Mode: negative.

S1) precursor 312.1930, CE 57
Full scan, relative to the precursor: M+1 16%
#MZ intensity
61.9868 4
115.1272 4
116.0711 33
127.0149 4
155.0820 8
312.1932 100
Tentative composition C15H26N3O4-. This scan alone may not settle the call. It comes off at 0.8 min.
Peaks: 116.0711 C5H10NO2- | 127.0149 C4H3N2O3- | 155.0820 C7H11N2O2- | 312.1932 precursor

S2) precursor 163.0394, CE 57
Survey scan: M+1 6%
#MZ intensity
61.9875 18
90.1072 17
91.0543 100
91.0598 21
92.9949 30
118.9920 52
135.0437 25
Ion formula C9H7O3-; adduct and structure open. It comes off at 0.8 min.

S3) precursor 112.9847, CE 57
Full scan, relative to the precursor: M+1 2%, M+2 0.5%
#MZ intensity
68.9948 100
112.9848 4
[M-H]- of C2HF3O2, probably Trifluoroacetic acid, O=C(O)C(F)(F)F. Likely class: Carboxylic acids and derivatives. This scan alone may not settle the call. It comes off at 0.8 min.
Peaks: 68.9948 CF3- (CO2 lost) | 112.9848 precursor
Structure candidates for C2HF3O2 [M-H]-, most likely first: Trifluoroacetic acid, O=C(O)C(F)(F)F 0.78 | none of these 0.22

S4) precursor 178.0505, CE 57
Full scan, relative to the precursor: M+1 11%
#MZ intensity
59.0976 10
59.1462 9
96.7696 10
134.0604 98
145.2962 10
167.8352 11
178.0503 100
Ion C9H8NO3-, likely [M-H]- of C9H9NO3; structure open. This scan alone may not settle the call. It comes off at 0.8 min.
Peaks: 134.0604 C8H8NO- (CO2 lost) | 178.0503 precursor
Structure candidates for C9H9NO3 [M-H]-, most likely first: 4-Acetamidobenzoic acid, CC(=O)Nc1ccc(C(=O)O)cc1 0.30 | Hippuric acid, O=C(O)CNC(=O)c1ccccc1 0.05 | none of these 0.65

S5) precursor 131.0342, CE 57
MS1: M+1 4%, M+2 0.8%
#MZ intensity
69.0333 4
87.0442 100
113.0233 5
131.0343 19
Tentatively Glutaric acid, O=C(O)CCCC(=O)O (C5H8O4, [M-H]-). It comes off at 0.8 min.
Peaks: 69.0333 C4H5O- (CH2O3 lost) | 87.0442 C4H7O2- (CO2 lost) | 113.0233 C5H5O3- (H2O lost) | 131.0343 precursor
Structure candidates for C5H8O4 [M-H]-, most likely first: Glutaric acid, O=C(O)CCCC(=O)O 0.65 | Methylsuccinic acid, CC(CC(=O)O)C(=O)O 0.04 | 2-hydroxy-2-methyl-3-oxobutanoic acid, CC(=O)C(C)(O)C(=O)O 0.03 | none of these 0.28

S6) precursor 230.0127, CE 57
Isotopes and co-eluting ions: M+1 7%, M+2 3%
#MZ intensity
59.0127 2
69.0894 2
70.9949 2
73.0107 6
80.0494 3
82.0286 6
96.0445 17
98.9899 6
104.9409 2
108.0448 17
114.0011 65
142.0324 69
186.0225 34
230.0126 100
Tentatively O=C(O)C1CSC2(C(=O)O)CCC(=O)N12 (C8H9NO5S, [M-H]-). Likely class: Carboxylic acids and derivatives. It comes off at 0.8 min.
Peaks: 73.0107 C3H5S- | 80.0494 C5H6N- | 82.0286 C4H4NO- | 96.0445 C5H6NO- | 98.9899 C4H3OS- | 108.0448 C6H6NO- | 114.0011 C4H4NOS- | 142.0324 C6H8NOS- (C2O4 lost) | 186.0225 C7H8NO3S- (CO2 lost) | 230.0126 precursor
Structure candidates for C8H9NO5S [M-H]-, most likely first: O=C(O)C1CSC2(C(=O)O)CCC(=O)N12 0.54 | none of these 0.46

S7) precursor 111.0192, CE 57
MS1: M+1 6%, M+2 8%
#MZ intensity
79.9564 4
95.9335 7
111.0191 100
Tentative composition C4H3N2O2-. This scan alone may not settle the call. It comes off at 0.8 min.

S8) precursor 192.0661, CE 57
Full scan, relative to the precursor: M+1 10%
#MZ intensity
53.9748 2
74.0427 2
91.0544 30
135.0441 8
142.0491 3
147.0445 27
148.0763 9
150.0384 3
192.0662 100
[M-H]- of C10H11NO3, probably N-Formyl-phenylalanine, O=CNC(Cc1ccccc1)C(=O)O. It comes off at 0.8 min.
Peaks: 91.0544 C7H7- | 135.0441 C8H7O2- (C2H3NO lost) | 142.0491 C6H8NO3- (C4H2 lost) | 147.0445 C9H7O2- (CH3NO lost) | 148.0763 C9H10NO- (CO2 lost) | 192.0662 precursor
Structure candidates for C10H11NO3 [M-H]-, most likely first: N-Formyl-phenylalanine, O=CNC(Cc1ccccc1)C(=O)O 0.79 | none of these 0.21

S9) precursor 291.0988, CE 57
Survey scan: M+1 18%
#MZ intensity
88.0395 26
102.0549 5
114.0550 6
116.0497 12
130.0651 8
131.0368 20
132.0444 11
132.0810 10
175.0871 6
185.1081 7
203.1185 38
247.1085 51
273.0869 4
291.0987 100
Tentative composition C14H15N2O5-. It comes off at 0.8 min.
Peaks: 88.0395 C3H6NO2- | 102.0549 C4H8NO2- | 114.0550 C5H8NO2- | 116.0497 C8H6N- | 130.0651 C9H8N- | 131.0368 C8H5NO-• | 132.0444 C8H6NO- | 132.0810 C9H10N- | 175.0871 C10H11N2O- | 185.1081 C12H13N2- | 203.1185 C12H15N2O- (C2O4 lost) | 247.1085 C13H15N2O3- (CO2 lost) | 273.0869 C14H13N2O4- (H2O lost) | 291.0987 precursor

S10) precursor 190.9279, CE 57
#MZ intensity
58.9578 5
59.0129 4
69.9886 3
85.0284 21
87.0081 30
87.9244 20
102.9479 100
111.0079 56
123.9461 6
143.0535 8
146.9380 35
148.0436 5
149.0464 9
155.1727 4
Likely inorganic or metal-containing ion. The spectrum may be mixed. It comes off at 0.8 min.

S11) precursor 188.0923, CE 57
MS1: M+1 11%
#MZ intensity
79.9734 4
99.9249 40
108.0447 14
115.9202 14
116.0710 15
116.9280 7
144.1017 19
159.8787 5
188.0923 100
Ion C8H14NO4-, likely [M-H]- of C8H15NO4; structure open. It comes off at 0.8 min.

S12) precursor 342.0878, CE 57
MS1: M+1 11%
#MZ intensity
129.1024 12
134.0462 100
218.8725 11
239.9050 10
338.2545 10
[M+HCOO]- of C11H15N5O3S; a weak lead is 5'-methylthioadenosine, CSCC1OC(n2cnc3c(N)ncnc32)C(O)C1O or something close to it. It comes off at 0.8 min.
Peaks: 129.1024 C6H13N2O-
Structure candidates for C11H15N5O3S [M+HCOO]-, most likely first: 5'-methylthioadenosine, CSCC1OC(n2cnc3c(N)ncnc32)C(O)C1O 0.48 | none of these 0.52

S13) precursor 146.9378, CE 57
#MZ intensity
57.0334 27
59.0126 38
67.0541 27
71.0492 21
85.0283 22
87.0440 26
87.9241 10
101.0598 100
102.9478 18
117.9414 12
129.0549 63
Likely inorganic or metal-containing ion. This scan alone may not settle the call. The spectrum may be mixed. It comes off at 0.8 min.

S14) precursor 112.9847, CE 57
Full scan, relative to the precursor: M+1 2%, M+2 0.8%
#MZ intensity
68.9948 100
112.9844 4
[M-H]- of C2HF3O2, probably Trifluoroacetic acid, O=C(O)C(F)(F)F. This scan alone may not settle the call. It comes off at 0.9 min.
Peaks: 68.9948 CF3- (CO2 lost) | 112.9844 precursor
Structure candidates for C2HF3O2 [M-H]-, most likely first: Trifluoroacetic acid, O=C(O)C(F)(F)F 0.77 | none of these 0.23

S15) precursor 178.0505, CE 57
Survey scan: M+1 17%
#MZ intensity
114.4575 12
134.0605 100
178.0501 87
Ion C9H8NO3-, likely [M-H]- of C9H9NO3; structure open. This scan alone may not settle the call. It comes off at 0.9 min.
Peaks: 134.0605 C8H8NO- (CO2 lost) | 178.0501 precursor
Structure candidates for C9H9NO3 [M-H]-, most likely first: 4-Acetamidobenzoic acid, CC(=O)Nc1ccc(C(=O)O)cc1 0.32 | Hippuric acid, O=C(O)CNC(=O)c1ccccc1 0.05 | none of these 0.63

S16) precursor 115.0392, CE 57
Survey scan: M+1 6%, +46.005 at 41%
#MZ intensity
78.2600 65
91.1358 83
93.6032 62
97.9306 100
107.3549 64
Ion formula C5H7O3-; adduct and structure open. This scan alone may not settle the call. Much of the strong signal is not assigned to this ion. It comes off at 0.9 min.

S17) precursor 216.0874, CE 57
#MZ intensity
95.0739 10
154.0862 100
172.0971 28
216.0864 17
Ion C9H14NO5-, likely [M-H]- of C9H15NO5; structure open. It comes off at 0.9 min.
Peaks: 154.0862 C8H12NO2- (CH2O3 lost) | 172.0971 C8H14NO3- (CO2 lost) | 216.0864 precursor
Structure candidates for C9H15NO5 [M-H]-, most likely first: 2-(7-hydroxyazepan-2-yl)propanedioic acid, O=C(O)C(C(=O)O)C1CCCCC(O)N1 0.37 | CJ-15, CC(C)(CO)C(O)C(=O)NC=CC(=O)O 0.09 | 6-amino-3,3-dimethyl-2-oxoheptanedioic acid, CC(C)(CCC(N)C(=O)O)C(=O)C(=O)O 0.05 | none of these 0.49

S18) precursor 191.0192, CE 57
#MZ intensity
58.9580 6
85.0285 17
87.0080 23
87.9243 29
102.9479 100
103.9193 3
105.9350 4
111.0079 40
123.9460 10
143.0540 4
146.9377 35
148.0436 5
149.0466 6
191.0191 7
[M-H]- of C6H8O7, probably Citric acid, O=C(O)CC(O)(CC(=O)O)C(=O)O. Much of the strong signal is not assigned to this ion. The spectrum may be mixed. It comes off at 0.9 min.

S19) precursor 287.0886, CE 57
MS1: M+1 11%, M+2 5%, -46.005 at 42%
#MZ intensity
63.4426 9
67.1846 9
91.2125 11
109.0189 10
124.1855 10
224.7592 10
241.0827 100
Tentative composition C11H15N2O7-. It comes off at 0.9 min.
Peaks: 241.0827 C10H13N2O5- (CH2O2 lost)

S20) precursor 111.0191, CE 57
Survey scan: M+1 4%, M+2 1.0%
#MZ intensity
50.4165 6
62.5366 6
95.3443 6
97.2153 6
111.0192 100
Tentative composition C4H3N2O2-. This scan alone may not settle the call. It comes off at 0.9 min.

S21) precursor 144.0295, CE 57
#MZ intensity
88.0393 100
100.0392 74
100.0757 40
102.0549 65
Tentative composition C5H6NO4-. The spectrum may be mixed. It comes off at 0.9 min.
Peaks: 88.0393 C3H6NO2- (C2O2 lost) | 100.0392 C4H6NO2- (CO2 lost)
Structure candidates for C5H7NO4 [M-H]-, most likely first: 2-(oxaldehydoylamino)propanoic acid, CC(NC(=O)C=O)C(=O)O 0.49 | none of these 0.51

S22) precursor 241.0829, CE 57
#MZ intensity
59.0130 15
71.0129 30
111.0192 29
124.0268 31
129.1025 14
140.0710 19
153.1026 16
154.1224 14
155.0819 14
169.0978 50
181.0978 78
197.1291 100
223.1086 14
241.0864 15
Formula: undetermined. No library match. The spectrum may be mixed. It comes off at 0.9 min.

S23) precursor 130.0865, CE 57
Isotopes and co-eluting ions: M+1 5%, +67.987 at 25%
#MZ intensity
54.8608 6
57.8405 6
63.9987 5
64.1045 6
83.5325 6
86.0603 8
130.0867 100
Ion formula C6H12NO2-; adduct and structure open. This scan alone may not settle the call. It comes off at 0.9 min.

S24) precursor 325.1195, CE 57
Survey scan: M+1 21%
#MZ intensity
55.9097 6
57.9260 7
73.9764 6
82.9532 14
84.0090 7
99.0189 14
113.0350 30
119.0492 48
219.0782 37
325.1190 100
[M-H]- of C18H18N2O4; probably O=C1NC(Cc2ccc(O)cc2)C(=O)NC1Cc1ccc(O)cc1 or a near isomer. Likely class: Carboxylic acids and derivatives. It comes off at 0.9 min.
Peaks: 84.0090 C3H2NO2- | 99.0189 C3H3N2O2- | 113.0350 C4H5N2O2- | 119.0492 C8H7O- | 325.1190 precursor
Structure candidates for C18H18N2O4 [M-H]-, most likely first: O=C1NC(Cc2ccc(O)cc2)C(=O)NC1Cc1ccc(O)cc1 0.80 | none of these 0.20

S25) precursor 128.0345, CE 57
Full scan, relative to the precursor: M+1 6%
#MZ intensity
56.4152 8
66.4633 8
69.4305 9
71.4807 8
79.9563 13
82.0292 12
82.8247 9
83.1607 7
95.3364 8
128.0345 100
Tentative composition C5H6NO3-. This scan alone may not settle the call. It comes off at 0.9 min.

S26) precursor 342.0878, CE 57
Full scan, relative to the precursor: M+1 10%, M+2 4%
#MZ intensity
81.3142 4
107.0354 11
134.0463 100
Tentative composition C12H16N5O5S-. It comes off at 0.9 min.
Structure candidates for C11H15N5O3S [M+HCOO]-, most likely first: 5'-methylthioadenosine, CSCC1OC(n2cnc3c(N)ncnc32)C(O)C1O 0.30 | none of these 0.70

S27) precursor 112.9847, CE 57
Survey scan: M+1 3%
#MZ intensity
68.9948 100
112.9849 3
[M-H]- of C2HF3O2, probably Trifluoroacetic acid, O=C(O)C(F)(F)F. Likely class: Carboxylic acids and derivatives. This scan alone may not settle the call. It comes off at 0.9 min.
Peaks: 68.9948 CF3- (CO2 lost) | 112.9849 precursor
Structure candidates for C2HF3O2 [M-H]-, most likely first: Trifluoroacetic acid, O=C(O)C(F)(F)F 0.77 | none of these 0.23

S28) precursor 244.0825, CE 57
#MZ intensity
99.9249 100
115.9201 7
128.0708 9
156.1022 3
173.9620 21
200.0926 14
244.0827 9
Tentative composition C10H14NO6-. Much of the strong signal is not assigned to this ion. The spectrum may be mixed. It comes off at 0.9 min.

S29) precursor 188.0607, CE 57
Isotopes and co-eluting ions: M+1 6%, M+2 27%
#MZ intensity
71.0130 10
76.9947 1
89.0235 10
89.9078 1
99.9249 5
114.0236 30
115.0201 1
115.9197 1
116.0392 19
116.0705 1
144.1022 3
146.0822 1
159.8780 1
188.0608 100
Formula: undetermined. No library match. It comes off at 0.9 min.

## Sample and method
Mass spectrometer: Thermo Q Exactive HF hybrid Orbitrap
Run details: run type: pooled QC; material: Media; factor: Pool; sample source: bacterial growth media; chromatography: HILIC; ACQUITY UPLC BEH Amide (150 x 2.1mm,1.7um)
Study: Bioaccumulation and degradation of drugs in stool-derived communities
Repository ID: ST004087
